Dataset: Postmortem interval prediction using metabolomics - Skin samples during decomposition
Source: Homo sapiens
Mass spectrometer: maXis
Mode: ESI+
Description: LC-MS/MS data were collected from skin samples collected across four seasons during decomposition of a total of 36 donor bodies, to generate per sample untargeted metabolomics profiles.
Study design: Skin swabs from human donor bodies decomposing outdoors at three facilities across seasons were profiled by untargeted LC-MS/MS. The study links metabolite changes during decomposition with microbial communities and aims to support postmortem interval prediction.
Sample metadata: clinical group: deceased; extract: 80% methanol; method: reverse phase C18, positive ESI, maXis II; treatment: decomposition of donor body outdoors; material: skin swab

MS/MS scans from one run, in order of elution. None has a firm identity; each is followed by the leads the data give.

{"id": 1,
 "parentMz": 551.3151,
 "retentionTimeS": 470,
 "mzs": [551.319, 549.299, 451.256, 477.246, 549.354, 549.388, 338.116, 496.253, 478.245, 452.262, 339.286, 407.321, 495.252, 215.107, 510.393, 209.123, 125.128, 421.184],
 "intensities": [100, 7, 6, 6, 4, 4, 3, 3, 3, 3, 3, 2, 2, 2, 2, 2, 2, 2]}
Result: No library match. No formula scored well. Precursor loses C4H8 to 495.252.

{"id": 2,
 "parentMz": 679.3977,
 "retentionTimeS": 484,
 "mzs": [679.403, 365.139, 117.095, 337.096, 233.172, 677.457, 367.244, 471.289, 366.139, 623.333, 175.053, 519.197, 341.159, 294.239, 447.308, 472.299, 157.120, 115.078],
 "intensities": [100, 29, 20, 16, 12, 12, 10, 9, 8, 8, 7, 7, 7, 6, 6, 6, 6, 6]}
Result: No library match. No formula scored well. Precursor loses C4H8 to 623.333.

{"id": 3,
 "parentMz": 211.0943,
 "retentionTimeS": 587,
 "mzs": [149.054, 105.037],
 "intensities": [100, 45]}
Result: Composition C11H15O4+; not identified further. A better scan would help confirm this. Some main peaks are unassigned, so the spectrum may be mixed.
